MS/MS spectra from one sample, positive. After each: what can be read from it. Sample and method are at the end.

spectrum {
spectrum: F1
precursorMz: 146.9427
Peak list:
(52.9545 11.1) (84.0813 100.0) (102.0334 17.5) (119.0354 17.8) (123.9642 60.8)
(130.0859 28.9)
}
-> Formula: undetermined. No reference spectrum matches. Elutes at 3.2 min.

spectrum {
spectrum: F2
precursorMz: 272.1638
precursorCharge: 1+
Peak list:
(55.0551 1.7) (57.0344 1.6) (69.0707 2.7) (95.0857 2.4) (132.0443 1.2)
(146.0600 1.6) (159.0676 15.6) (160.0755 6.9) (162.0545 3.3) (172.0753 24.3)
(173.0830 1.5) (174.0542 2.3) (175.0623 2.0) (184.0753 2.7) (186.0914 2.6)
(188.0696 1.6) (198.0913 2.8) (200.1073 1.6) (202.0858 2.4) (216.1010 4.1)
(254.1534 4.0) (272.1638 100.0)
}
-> Precursor loses H2O to 254.1534, C4H8 to 216.1010. By mass alone: 95.0857 C7H11+, 69.0707 C5H9+, 55.0551 C4H7+. Formula: undetermined. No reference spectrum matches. Elutes at 3.2 min.

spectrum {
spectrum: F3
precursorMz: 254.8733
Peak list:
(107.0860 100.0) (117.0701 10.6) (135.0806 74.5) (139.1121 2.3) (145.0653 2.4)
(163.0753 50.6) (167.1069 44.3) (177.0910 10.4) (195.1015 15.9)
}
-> Formula: undetermined. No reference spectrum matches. Elutes at 3.3 min.

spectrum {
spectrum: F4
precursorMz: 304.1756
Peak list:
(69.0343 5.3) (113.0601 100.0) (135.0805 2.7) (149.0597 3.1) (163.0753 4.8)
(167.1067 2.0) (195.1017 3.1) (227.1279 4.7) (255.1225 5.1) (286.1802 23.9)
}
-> [M+NH4]+ of C14H22O6; best candidate, uncertain: C=C(C)C(=O)OCCOCCOCCOC(=O)C(=C)C. Likely class: Carboxylic acids and derivatives. Confidence 0.64. Elutes at 3.4 min.
Ranked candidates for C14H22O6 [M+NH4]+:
- 0.64 C=C(C)C(=O)OCCOCCOCCOC(=O)C(=C)C
- 0.04 C=C(C)C(=O)OC(C)OC(C)OC(C)OC(=O)C(=C)C
- 0.32 something else
Fragment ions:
- 69.0343: C4H5O+
- 113.0601: C6H9O2+
- 163.0753: C10H11O2+
- 227.1279: C12H19O4+ (loss of C2H7NO2)
- 255.1225: C13H19O5+ (loss of CH7NO)

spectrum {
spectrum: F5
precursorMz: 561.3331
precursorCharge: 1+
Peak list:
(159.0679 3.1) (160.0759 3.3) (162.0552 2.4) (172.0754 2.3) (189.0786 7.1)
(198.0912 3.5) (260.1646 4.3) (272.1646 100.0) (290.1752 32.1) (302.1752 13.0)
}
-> Ranked ion formulas (unconfirmed): C34H45N2O5+ (97% of fragment height). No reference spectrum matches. Elutes at 3.4 min.

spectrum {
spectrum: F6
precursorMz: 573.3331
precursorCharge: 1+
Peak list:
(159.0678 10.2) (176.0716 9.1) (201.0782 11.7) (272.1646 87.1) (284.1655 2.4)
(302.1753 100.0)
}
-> Ranked ion formulas (unconfirmed): C35H45N2O5+ (79% of fragment height). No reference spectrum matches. Elutes at 3.4 min.

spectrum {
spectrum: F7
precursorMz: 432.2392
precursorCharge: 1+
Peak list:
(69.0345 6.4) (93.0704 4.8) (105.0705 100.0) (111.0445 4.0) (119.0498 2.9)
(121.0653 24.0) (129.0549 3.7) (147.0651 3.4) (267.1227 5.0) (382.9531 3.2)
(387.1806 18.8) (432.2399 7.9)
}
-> Tentative composition C24H34NO6+. Confidence 0.85. Elutes at 3.5 min.
Fragment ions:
- 69.0345: C4H5O+
- 93.0704: C7H9+
- 105.0705: C8H9+
- 121.0653: C8H9O+
- 267.1227: C14H19O5+
- 387.1806: C22H27O6+ (loss of C2H7N)
- 432.2399: C24H34NO6+ precursor

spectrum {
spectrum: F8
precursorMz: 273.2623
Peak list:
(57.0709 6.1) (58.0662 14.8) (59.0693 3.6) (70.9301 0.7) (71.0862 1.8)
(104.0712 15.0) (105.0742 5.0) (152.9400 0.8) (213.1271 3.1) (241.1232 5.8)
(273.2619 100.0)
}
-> [M+H]+ of C16H33NO2; probably 2-(Dodecyldimethylammonio)acetate, CCCCCCCCCCCC[N+](C)(C)CC(=O)[O-] or a near isomer. Likely class: Carboxylic acids and derivatives. What was isolated is the M+1 isotope of that ion. Confidence 0.77. Elutes at 3.7 min.

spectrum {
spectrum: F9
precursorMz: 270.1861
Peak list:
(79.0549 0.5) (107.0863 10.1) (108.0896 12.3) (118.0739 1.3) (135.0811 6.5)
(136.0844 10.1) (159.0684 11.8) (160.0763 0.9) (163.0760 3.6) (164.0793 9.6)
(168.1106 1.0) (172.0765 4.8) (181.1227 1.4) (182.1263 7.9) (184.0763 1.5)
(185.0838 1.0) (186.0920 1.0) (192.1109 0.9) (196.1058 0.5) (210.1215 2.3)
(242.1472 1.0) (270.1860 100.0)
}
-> By mass alone: 135.0811 C9H11O+, 107.0863 C8H11+. Formula: undetermined. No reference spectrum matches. Elutes at 3.7 min.

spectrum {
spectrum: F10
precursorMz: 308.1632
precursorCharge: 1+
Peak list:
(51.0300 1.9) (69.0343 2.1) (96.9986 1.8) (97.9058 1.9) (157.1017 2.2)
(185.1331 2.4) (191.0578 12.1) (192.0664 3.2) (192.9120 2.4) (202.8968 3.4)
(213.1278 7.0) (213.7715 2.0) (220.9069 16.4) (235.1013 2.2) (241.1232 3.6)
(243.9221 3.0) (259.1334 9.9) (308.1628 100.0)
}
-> By mass alone: 157.1017 C12H13+, 69.0343 C4H5O+. Formula: undetermined. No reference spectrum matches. Elutes at 3.8 min.

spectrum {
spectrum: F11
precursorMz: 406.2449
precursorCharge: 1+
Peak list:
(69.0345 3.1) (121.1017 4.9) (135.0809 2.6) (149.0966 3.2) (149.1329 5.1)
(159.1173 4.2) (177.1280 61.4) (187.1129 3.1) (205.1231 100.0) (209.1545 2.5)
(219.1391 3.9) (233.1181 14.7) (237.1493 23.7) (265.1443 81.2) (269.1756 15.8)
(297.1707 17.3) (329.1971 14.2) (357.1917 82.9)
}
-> C19H36NO8+; most likely C19H32O8 as [M+NH4]+. No structure assigned. Likely class: Carboxylic acids and derivatives. Confidence 0.76. Elutes at 3.8 min.
Fragment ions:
- 121.1017: C9H13+
- 149.1329: C11H17+
- 159.1173: C12H15+
- 177.1280: C12H17O+
- 205.1231: C13H17O2+
- 269.1756: C15H25O4+
- 297.1707: C16H25O5+
- 329.1971: C17H29O6+ (loss of C2H7NO2)
- 357.1917: C18H29O7+ (loss of CH7NO)

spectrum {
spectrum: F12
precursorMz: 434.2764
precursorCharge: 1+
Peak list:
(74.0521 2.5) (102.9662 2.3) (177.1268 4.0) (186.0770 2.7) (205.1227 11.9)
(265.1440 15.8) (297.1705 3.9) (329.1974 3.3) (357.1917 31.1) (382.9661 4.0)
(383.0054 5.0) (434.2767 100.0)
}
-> Tentative composition C21H40NO8+. The call may need more than this one scan. Confidence 0.55. Elutes at 3.8 min.
Ranked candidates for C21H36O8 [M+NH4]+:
- 0.09 [7-acetyloxy-4,4-bis(3-acetyloxypropyl)heptyl] acetate, CC(=O)OCCCC(CCCOC(C)=O)(CCCOC(C)=O)CCCOC(C)=O
- 0.06 [(2S,3S,4R)-2,3,4-triacetyloxytridecyl] acetate, CCCCCCCCCC(OC(C)=O)C(OC(C)=O)C(COC(C)=O)OC(C)=O
- 0.85 something else
Fragment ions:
- 186.0770: C8H12NO4+
- 205.1227: C13H17O2+
- 329.1974: C17H29O6+
- 357.1917: C18H29O7+ (loss of C3H11NO)
- 434.2767: C21H40NO8+ precursor

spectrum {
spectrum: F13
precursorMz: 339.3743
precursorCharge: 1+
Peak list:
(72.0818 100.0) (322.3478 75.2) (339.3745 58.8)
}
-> Tentatively N'-[(Z)-octadec-9-enyl]butane-1,4-diamine, CCCCCCCCC=CCCCCCCCCNCCCCN or a related isomer (C22H46N2, [M+H]+). This scan alone may not settle the call. Confidence 0.60. Elutes at 3.8 min.
Ranked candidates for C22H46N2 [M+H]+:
- 0.60 N'-[(Z)-octadec-9-enyl]butane-1,4-diamine, CCCCCCCCC=CCCCCCCCCNCCCCN
- 0.40 something else
Fragment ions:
- 72.0818: C4H10N+
- 322.3478: C22H44N+ (loss of NH3)
- 339.3745: C22H47N2+ precursor

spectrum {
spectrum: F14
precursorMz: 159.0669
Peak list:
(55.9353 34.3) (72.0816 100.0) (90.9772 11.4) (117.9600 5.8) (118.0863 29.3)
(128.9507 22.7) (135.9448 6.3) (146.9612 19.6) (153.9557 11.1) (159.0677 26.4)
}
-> Formula: undetermined. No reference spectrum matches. Elutes at 4.0 min.

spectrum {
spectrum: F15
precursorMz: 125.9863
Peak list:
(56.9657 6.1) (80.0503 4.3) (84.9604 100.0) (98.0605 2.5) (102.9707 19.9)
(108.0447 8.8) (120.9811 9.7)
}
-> Reads as calcium adduct ion (CaC3H4NO2+). Confidence 0.65. Elutes at 4.0 min.

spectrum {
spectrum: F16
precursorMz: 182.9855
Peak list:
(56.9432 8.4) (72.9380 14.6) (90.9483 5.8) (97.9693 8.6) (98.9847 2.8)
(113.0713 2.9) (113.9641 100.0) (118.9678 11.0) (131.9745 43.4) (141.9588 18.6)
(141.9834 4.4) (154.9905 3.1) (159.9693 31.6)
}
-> Reads as inorganic or metal-containing ion. Confidence 0.80. Elutes at 4.1 min.

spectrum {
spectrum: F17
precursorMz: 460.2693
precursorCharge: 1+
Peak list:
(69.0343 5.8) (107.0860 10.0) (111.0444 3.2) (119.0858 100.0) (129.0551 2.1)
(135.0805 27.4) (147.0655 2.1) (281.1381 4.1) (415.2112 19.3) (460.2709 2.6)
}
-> Precursor loses C2H7N to 415.2112. Ranked ion formulas (unconfirmed): C26H38NO6+ (97% of fragment height). Under C26H38NO6+: main product ions: 415.2112 C24H31O6+, 281.1381 C15H21O5+, 135.0805 C9H11O+, 119.0858 C9H11+, 107.0860 C8H11+, 69.0343 C4H5O+. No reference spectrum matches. Elutes at 4.1 min.

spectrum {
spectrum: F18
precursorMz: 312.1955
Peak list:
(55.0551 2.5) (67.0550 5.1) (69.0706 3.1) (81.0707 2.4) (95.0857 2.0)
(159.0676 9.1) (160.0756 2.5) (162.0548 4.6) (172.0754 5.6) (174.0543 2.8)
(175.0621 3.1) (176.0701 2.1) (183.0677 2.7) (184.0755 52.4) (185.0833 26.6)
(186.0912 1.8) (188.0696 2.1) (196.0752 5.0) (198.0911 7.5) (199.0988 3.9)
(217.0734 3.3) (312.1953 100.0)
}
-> By mass alone: 69.0706 C5H9+, 67.0550 C5H7+. Formula: undetermined. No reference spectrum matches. Elutes at 4.2 min.

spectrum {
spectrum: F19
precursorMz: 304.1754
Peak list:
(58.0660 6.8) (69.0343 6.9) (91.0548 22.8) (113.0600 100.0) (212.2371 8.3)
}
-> Likely C=C(C)C(=O)OCCOCCOCCOC(=O)C(=C)C (C14H22O6, [M+NH4]+). Likely class: Carboxylic acids and derivatives. Confidence 0.75. Elutes at 4.2 min.
Ranked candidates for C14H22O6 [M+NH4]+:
- 0.75 C=C(C)C(=O)OCCOCCOCCOC(=O)C(=C)C
- 0.25 something else
Fragment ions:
- 69.0343: C4H5O+ (piece *C(=O)C(=C)C)
- 91.0548: C7H7+
- 113.0600: C6H9O2+ (piece *CCOC(=O)C(=C)C)

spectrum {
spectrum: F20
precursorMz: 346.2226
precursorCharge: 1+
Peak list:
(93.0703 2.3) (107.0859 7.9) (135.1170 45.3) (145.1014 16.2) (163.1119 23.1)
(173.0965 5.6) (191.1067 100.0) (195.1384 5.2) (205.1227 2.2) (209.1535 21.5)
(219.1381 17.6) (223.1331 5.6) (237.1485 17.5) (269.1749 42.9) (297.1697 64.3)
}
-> Ranked ion formulas (unconfirmed): C17H32NO6+ (79% of fragment height). Under C17H32NO6+: assigned ions: 297.1697 C16H25O5+, 269.1749 C15H25O4+, 237.1485 C14H21O3+, 219.1381 C14H19O2+, 209.1535 C13H21O2+, 195.1384 C12H19O2+, 173.0965 C12H13O+, 163.1119 C11H15O+, 145.1014 C11H13+, 135.1170 C10H15+, 107.0859 C8H11+. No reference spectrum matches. Elutes at 4.3 min.

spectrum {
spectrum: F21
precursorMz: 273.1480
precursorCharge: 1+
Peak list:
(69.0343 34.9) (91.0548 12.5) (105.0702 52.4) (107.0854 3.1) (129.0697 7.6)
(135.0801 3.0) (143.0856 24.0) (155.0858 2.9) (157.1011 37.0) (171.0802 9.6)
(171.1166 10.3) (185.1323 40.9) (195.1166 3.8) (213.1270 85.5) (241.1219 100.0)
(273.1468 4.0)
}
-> The ion is C17H21O3+. Confidence 0.99. Elutes at 4.5 min.
Fragment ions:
- 69.0343: C4H5O+
- 91.0548: C7H7+
- 105.0702: C8H9+
- 129.0697: C10H9+
- 143.0856: C11H11+
- 157.1011: C12H13+
- 171.0802: C12H11O+
- 171.1166: C13H15+
- 185.1323: C14H17+ (loss of C3H4O3)
- 273.1468: C17H21O3+ precursor

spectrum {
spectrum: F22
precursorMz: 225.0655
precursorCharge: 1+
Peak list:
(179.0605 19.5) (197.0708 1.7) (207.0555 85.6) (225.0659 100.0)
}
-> Likely phenazine-1-carboxylic acid, O=C(O)c1cccc2nc3ccccc3nc12 (C13H8N2O2, [M+H]+). Likely class: Diazanaphthalenes. Confidence 0.90. Elutes at 4.5 min.
Ranked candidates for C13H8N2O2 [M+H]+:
- 0.90 phenazine-1-carboxylic acid, O=C(O)c1cccc2nc3ccccc3nc12
- 0.10 something else
Fragment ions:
- 179.0605: C12H7N2+ (loss of CH2O2)
- 207.0555: C13H7N2O+ (loss of H2O)
- 225.0659: C13H9N2O2+ precursor

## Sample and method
Organism: Pseudomonas aeruginosa
Instrument: Q Exactive Focus
Preparation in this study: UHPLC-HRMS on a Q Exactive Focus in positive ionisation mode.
Strain: PA14
Genotype: M1 mutant
Method: UHPLC-HRMS Q Exactive Focus positive mode
Project: PA M1 PA14 dataset workshop material
